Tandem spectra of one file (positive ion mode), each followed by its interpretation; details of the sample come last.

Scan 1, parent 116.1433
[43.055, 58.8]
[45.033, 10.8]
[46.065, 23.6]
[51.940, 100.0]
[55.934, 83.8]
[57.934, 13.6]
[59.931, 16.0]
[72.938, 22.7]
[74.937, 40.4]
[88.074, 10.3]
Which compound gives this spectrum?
Likely formula C7H17N ([M+H]+, ion C7H18N+). Much of the strong signal is not assigned to this ion.

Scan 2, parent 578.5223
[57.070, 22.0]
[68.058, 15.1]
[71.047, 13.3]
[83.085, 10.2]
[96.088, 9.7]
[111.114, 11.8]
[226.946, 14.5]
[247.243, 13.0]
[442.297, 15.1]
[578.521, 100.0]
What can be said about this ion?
Fragments with one fitting formula: 83.085 C6H11+, 57.070 C4H9+.

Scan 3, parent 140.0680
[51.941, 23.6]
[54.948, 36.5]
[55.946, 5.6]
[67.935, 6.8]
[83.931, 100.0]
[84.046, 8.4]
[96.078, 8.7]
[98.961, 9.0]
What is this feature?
Likely inorganic or metal-containing ion. Estimated probability 0.80.

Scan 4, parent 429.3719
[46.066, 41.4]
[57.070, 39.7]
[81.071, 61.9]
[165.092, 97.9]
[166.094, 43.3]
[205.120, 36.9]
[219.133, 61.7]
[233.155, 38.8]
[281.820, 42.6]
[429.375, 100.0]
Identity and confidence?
Composition C29H49O2+; not identified further.

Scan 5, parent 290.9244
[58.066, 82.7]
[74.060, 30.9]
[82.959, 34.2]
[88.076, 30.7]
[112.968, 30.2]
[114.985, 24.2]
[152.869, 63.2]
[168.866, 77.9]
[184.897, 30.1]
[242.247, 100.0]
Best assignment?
Fragments with one fitting formula: 88.076 C4H10NO+, 74.060 C3H8NO+, 58.066 C3H8N+.

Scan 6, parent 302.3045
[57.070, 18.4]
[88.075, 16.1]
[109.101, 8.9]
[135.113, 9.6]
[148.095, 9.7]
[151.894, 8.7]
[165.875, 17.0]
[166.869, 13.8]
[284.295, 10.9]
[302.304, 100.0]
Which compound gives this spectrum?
Composition C18H40NO2+; not identified further.

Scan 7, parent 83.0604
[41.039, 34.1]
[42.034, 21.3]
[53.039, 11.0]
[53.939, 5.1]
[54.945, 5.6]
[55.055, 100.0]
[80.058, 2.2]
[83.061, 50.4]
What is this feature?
Likely formula C4H6N2 ([M+H]+, ion C4H7N2+).

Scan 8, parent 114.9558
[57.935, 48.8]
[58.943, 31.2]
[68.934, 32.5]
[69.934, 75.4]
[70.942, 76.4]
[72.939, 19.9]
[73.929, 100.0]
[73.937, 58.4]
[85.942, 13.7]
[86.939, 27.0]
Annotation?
Likely inorganic or metal-containing ion. Estimated probability 0.80.

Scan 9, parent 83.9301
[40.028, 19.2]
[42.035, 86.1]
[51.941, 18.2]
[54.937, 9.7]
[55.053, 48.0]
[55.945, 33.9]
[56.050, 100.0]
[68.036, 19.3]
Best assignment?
Not annotated.

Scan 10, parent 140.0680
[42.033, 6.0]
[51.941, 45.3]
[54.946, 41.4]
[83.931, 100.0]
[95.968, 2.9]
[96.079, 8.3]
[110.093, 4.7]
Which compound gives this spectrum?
Likely inorganic or metal-containing ion. Estimated probability 0.80.

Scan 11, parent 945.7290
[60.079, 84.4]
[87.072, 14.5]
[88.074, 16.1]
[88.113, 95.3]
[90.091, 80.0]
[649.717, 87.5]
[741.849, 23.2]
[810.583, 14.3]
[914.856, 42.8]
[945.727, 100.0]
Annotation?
Fragments with one fitting formula: 90.091 C4H12NO+, 88.113 C5H14N+, 60.079 C3H10N+.

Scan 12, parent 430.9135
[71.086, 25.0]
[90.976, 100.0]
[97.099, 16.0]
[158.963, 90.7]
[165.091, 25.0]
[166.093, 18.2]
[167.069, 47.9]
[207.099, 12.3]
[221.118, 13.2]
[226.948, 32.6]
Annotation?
Fragments with one fitting formula: 71.086 C5H11+.

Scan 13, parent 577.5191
[57.070, 8.2] [C4H9+]
[64.977, 7.2]
[83.086, 18.8] [C6H11+]
[93.071, 6.2] [C7H9+]
[227.953, 6.8]
[239.235, 8.4] [C16H31O+]
[247.238, 8.6]
[265.251, 18.7] [C18H33O+]
[466.741, 5.8]
[577.520, 100.0] [precursor]
What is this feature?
Tentative composition C37H69O4+. Estimated probability 0.88.

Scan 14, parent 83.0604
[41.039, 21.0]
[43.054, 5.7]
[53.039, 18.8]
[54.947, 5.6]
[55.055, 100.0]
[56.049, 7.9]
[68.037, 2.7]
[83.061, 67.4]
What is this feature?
Likely formula C4H6N2 ([M+H]+, ion C4H7N2+).

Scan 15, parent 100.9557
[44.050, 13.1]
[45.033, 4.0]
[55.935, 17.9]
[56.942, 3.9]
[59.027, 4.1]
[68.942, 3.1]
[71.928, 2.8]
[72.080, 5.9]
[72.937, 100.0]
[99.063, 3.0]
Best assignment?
Likely inorganic or metal-containing ion. Estimated probability 0.80.

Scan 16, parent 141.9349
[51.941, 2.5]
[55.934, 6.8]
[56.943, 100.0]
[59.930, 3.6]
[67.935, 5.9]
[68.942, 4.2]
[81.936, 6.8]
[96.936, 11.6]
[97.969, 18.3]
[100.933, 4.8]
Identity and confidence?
Likely inorganic or metal-containing ion. Estimated probability 0.80.

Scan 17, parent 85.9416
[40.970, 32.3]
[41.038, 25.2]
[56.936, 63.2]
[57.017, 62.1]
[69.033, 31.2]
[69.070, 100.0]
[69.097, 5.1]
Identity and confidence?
Not annotated.

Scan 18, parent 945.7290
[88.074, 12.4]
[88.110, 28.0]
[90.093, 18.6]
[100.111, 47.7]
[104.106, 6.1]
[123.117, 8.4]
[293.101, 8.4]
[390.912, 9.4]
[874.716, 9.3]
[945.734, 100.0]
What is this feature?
Fragments with one fitting formula: 123.117 C9H15+, 104.106 C5H14NO+, 100.111 C6H14N+, 88.074 C4H10NO+.

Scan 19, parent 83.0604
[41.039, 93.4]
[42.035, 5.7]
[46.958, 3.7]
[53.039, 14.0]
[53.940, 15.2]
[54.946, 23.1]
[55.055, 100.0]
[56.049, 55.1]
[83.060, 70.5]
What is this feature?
Likely formula C4H6N2 ([M+H]+, ion C4H7N2+).

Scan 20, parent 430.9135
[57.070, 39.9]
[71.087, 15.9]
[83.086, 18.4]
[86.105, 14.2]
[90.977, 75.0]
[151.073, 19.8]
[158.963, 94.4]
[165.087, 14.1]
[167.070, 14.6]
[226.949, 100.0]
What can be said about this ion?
Fragments with one fitting formula: 83.086 C6H11+, 57.070 C4H9+.

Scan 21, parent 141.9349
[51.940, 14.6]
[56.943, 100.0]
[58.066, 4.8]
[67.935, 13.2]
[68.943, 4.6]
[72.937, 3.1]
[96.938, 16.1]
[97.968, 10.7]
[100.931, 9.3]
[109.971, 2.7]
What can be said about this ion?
Likely inorganic or metal-containing ion. Estimated probability 0.80.

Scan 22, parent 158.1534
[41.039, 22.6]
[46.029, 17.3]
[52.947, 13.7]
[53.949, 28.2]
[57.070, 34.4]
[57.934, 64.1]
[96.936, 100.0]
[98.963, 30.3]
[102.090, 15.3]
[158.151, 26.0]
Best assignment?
Tentative composition C9H20NO+. This spectrum alone may not be enough to confirm it. Much of the strong signal is not assigned to this ion.

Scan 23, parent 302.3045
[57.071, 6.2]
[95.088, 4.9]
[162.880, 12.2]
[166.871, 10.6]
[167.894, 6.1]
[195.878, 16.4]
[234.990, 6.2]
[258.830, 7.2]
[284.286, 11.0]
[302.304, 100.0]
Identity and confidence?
Tentative composition C18H40NO2+.

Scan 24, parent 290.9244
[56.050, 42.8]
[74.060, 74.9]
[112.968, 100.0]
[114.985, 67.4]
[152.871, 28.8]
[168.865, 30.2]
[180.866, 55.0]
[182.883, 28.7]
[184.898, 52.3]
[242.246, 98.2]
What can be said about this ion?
Fragments with one fitting formula: 74.060 C3H8NO+, 56.050 C3H6N+.

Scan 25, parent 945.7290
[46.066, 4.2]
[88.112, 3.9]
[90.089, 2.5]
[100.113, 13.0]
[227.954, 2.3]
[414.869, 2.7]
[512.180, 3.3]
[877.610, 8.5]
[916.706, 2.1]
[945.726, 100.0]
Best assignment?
Fragments with one fitting formula: 100.113 C6H14N+, 88.112 C5H14N+, 46.066 C2H8N+.

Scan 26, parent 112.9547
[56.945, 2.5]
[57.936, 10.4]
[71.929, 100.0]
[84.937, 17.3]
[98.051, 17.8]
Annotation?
Likely inorganic or metal-containing ion. Estimated probability 0.80.

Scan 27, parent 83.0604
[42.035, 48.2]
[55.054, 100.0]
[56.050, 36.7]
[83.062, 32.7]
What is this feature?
Composition C4H7N2+; not identified further.

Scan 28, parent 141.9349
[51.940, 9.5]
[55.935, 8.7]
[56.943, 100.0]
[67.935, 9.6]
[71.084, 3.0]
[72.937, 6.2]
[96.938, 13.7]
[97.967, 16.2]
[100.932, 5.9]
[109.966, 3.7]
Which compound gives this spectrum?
Likely inorganic or metal-containing ion. Estimated probability 0.80.

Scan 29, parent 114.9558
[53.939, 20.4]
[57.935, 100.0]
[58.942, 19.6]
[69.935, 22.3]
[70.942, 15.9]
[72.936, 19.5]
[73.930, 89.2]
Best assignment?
Likely inorganic or metal-containing ion. Estimated probability 0.80.

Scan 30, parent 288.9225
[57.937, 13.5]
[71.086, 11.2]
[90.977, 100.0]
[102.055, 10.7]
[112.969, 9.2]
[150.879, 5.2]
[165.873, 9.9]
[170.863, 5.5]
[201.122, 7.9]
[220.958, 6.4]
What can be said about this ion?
Fragments with one fitting formula: 71.086 C5H11+.

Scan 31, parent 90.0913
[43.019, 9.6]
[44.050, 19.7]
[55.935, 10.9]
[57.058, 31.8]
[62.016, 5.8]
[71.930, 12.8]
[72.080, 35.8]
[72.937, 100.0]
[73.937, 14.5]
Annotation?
Composition C4H12NO+; not identified further. Much of the strong signal is not assigned to this ion.

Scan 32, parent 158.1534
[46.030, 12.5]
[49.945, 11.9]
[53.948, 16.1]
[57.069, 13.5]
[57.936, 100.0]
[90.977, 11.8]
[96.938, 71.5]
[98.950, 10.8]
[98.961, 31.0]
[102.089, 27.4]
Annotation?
Tentative composition C9H20NO+. This spectrum alone may not be enough to confirm it. Much of the strong signal is not assigned to this ion.

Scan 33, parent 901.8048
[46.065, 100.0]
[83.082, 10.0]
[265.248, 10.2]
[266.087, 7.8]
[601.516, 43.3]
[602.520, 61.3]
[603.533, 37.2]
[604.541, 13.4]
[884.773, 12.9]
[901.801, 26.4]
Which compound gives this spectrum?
Precursor loses NH3 to 884.773. Fragments with one fitting formula: 46.065 C2H8N+.

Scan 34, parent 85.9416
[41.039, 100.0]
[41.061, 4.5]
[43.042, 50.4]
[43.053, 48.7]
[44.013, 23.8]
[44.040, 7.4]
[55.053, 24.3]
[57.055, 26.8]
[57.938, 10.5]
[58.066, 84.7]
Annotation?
Unknown.

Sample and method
Sample origin: Homo sapiens
Acquired on: 6545 Q-TOF LC/MS
Study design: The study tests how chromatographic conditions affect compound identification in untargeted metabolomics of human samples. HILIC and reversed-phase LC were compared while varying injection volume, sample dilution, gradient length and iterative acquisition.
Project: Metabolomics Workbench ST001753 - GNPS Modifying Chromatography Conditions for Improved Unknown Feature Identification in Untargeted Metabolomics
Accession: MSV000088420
